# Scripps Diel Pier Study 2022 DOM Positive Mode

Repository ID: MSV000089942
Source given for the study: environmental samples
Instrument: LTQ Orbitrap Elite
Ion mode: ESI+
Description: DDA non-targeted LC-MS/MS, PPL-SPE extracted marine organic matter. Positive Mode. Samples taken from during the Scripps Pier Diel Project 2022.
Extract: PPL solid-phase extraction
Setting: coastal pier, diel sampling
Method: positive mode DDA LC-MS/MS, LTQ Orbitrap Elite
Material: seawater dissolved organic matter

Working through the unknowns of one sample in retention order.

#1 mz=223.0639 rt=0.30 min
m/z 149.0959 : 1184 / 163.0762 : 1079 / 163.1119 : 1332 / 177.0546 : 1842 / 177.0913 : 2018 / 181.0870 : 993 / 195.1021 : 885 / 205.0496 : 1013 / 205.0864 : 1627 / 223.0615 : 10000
Probably not a sample metabolite as such: calcium adduct ion, CaC10H15O3+.

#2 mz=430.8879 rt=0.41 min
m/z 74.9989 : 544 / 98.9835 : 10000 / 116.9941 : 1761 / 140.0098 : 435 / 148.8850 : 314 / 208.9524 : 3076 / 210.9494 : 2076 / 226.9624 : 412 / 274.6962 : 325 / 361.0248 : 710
Likely inorganic or metal-containing ion.

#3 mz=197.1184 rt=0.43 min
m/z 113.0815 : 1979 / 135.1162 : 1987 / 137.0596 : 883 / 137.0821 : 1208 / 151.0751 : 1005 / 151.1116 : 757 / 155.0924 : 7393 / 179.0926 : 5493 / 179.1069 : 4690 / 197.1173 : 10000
Losses from the precursor: H2O to 179.1069, CH2O2 to 151.1116. Fragments with one fitting formula: 151.1116 C10H15O+, 151.0751 C9H11O2+, 137.0596 C8H9O2+, 135.1162 C10H15+.

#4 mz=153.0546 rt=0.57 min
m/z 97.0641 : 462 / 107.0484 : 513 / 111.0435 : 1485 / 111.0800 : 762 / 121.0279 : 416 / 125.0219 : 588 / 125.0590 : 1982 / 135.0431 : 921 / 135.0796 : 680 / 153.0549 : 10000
Ion C8H9O3+, likely [M+H]+ of C8H8O3; structure open.
Peaks: 153.0549: precursor; 135.0431: C8H7O2+ loss of H2O; 125.0590: C7H9O2+ loss of CO; 121.0279: C7H5O2+ loss of CH4O; 111.0435: C6H7O2+ loss of C2H2O; 107.0484: C7H7O+ loss of CH2O2; 97.0641: C6H9O+ loss of C2O2

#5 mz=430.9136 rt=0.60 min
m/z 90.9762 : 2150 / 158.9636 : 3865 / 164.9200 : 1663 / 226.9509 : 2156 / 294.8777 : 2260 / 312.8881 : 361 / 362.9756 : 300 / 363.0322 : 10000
Likely inorganic or metal-containing ion.

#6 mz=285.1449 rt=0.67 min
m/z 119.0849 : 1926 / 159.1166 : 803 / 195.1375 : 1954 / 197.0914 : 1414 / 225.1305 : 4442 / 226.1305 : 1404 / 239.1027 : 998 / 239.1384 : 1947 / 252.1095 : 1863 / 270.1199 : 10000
Losses from the precursor: CH2O2 to 239.1384. Fragments with one fitting formula: 159.1166 C12H15+, 119.0849 C9H11+.

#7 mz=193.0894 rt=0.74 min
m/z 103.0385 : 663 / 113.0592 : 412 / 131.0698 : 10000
Ion C8H17O3S+, likely [M]+ of C8H17O3S; structure open.
Peaks: 131.0698: C6H11O3+ loss of C2H6S; 113.0592: C6H9O2+ loss of C2H8OS; 103.0385: C4H7O3+ loss of C4H10S
Candidates for C8H17O3S [M]+, with the chance of each: 0.19 COC(=O)CC(O)CC[S+](C)C (in silico); 0.81 none of these

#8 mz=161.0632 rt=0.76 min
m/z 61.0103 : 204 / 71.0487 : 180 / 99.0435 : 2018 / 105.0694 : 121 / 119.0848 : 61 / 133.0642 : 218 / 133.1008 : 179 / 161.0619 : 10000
Best ion formula, uncertain: C7H13O2S+.
Peaks: 161.0619: precursor; 99.0435: C5H7O2+ loss of C2H6S; 71.0487: C4H7O+ loss of C3H6OS; 61.0103: C2H5S+ loss of C5H8O2
Candidates for C7H13O2S [M]+, with the chance of each: 0.10 [(E)-4-methoxy-4-oxobut-2-enyl]-dimethylsulfanium, COC(=O)C=CC[S+](C)C; 0.05 C=C(C[S+](C)C)C(=O)OC (in silico); 0.04 CC(=O)C(=O)CC[S+](C)C (in silico); 0.81 none of these
